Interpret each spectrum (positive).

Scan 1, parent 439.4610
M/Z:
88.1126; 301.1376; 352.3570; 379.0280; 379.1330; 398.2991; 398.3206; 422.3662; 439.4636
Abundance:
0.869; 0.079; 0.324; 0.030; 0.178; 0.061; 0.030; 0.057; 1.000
Best ion formula, uncertain: C28H59N2O+. (p = 0.70). Retention time: 5.3 min.
Fragment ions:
439.4636 C28H59N2O+ (precursor)
352.3570 C23H46NO+ loss of C5H13N
88.1126 C5H14N+

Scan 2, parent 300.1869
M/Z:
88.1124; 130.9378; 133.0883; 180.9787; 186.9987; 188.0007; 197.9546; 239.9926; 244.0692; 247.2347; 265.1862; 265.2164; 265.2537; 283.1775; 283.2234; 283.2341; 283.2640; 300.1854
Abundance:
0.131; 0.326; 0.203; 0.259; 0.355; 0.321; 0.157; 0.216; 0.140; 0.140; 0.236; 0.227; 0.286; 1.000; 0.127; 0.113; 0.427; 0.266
Low-mass fragments fit 88.1124 C5H14N+. Formula: undetermined. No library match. Retention time: 5.3 min.

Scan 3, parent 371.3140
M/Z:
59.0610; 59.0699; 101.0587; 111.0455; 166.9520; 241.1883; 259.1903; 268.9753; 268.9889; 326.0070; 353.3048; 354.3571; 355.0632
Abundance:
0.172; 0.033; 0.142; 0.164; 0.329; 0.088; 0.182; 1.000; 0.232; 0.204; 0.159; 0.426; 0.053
Best ion formula, uncertain: C22H43O4+. This spectrum alone may not be enough to confirm it. Retention time: 6.8 min.

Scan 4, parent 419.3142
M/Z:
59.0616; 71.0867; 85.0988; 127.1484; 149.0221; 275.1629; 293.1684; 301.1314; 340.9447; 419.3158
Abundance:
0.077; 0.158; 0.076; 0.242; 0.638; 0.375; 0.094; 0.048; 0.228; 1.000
Likely Diisononyl phthalate, CC(C)CCCCCCOC(=O)c1ccccc1C(=O)OCCCCCCC(C)C or a close isomer (C26H42O4, [M+H]+). Likely class: Benzene and substituted derivatives. (p = 0.74). Retention time: 6.8 min.
Chance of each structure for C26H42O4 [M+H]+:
0.74 Diisononyl phthalate, CC(C)CCCCCCOC(=O)c1ccccc1C(=O)OCCCCCCC(C)C
0.08 Bis(3,5,5-trimethylhexyl) phthalate, CC(CCOC(=O)c1ccccc1C(=O)OCCC(C)CC(C)(C)C)CC(C)(C)C
0.18 none of these
Fragment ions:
419.3158 C26H43O4+ (precursor)
275.1629 C17H23O3+ loss of C9H20O
149.0221 C8H5O3+
127.1484 C9H19+
71.0867 C5H11+

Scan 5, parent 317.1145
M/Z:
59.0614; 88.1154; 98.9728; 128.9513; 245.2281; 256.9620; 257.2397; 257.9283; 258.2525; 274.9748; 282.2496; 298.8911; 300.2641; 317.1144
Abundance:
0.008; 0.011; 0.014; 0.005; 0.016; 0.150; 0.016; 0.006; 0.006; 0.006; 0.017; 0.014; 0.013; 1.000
Best ion formula, uncertain: C16H22KO4+. Another ion of the same compound would help confirm this. Retention time: 6.9 min.

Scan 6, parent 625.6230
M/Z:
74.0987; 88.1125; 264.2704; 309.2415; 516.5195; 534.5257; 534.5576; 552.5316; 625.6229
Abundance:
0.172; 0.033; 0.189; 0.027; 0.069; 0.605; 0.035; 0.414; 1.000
Low-mass fragments fit 88.1125 C5H14N+. Candidate ion formulas, none certain: C39H81N2O3+, score 0.27. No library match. Retention time: 7.2 min.

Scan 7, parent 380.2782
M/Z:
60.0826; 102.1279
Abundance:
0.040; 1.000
Low-mass fragments fit 102.1279 C6H16N+. Candidate ion formulas, none certain: C22H38NO4+, score 0.38. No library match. Retention time: 7.9 min.

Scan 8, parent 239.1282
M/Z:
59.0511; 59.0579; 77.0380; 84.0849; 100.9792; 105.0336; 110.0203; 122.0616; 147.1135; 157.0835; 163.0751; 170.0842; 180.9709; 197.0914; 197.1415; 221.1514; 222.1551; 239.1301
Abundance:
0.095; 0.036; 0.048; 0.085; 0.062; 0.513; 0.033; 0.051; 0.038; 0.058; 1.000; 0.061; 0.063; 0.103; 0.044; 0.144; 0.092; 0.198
Candidate ion formulas, none certain: C13H19O4+, score 0.11. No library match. Retention time: 8.0 min.

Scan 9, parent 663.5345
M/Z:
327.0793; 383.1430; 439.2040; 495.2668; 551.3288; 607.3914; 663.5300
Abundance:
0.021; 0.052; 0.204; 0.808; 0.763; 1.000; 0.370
Best ion formula, uncertain: C39H76KO5+. Another ion of the same compound would help confirm this. Retention time: 8.9 min.

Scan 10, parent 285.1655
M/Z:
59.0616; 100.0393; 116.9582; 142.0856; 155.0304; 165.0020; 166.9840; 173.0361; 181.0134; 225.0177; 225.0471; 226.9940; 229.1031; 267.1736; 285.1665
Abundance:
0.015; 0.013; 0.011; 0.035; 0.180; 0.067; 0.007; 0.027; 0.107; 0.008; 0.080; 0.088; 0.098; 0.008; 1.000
Mass differences fit C4H8 to 229.1031. Low-mass fragments fit 100.0393 C4H6NO2+, 59.0616 C2H7N2+. Formula: undetermined. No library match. Retention time: 9.5 min.

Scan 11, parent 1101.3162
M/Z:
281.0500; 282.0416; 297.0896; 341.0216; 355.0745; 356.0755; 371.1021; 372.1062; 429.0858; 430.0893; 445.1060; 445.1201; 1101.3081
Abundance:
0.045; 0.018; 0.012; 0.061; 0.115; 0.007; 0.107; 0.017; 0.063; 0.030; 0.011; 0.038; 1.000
Reads as siloxane background ion. (p = 0.95). Retention time: 10.6 min.

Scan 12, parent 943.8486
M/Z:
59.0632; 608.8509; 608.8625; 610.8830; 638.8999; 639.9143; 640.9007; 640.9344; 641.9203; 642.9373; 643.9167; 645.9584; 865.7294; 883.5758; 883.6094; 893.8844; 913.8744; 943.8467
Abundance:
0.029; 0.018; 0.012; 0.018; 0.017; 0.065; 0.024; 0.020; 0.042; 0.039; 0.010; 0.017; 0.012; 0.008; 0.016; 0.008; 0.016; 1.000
Best ion formula, uncertain: C59H111N2O6+. Another ion of the same compound would help confirm this. Retention time: 10.7 min.

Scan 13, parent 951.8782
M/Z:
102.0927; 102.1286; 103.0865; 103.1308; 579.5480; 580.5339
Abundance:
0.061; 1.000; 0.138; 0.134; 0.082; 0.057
Low-mass fragments fit 103.0865 C4H11N2O+, 102.1286 C6H16N+. Formula: undetermined. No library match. Retention time: 10.9 min.

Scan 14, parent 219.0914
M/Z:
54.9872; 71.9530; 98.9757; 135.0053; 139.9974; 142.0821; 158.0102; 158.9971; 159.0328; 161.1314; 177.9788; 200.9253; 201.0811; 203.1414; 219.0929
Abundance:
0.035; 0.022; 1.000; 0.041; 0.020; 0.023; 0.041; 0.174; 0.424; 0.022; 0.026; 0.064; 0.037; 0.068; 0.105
Reads as metal adduct ion. (p = 0.71). Retention time: 11.8 min.

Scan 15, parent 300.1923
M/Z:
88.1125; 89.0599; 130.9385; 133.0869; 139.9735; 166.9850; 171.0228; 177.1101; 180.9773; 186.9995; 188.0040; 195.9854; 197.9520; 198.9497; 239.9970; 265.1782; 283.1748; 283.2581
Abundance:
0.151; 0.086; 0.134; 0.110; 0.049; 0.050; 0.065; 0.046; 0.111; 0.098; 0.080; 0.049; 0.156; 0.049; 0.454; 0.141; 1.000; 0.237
Low-mass fragments fit 89.0599 C4H9O2+, 88.1125 C5H14N+. Formula: undetermined. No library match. Retention time: 12.2 min.

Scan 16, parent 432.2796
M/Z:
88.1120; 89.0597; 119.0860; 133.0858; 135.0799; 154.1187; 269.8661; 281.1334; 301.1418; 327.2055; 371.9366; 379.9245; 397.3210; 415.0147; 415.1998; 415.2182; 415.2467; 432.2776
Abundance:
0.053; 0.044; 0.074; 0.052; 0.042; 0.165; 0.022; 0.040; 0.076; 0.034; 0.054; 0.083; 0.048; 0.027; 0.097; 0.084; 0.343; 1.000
Low-mass fragments fit 119.0860 C9H11+, 89.0597 C4H9O2+, 88.1120 C5H14N+. Formula: undetermined. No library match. Retention time: 12.3 min.

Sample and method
Source: Mus musculus
Sample metadata: run type: standard; material: lipid standards; strain: C57BL/6
Project: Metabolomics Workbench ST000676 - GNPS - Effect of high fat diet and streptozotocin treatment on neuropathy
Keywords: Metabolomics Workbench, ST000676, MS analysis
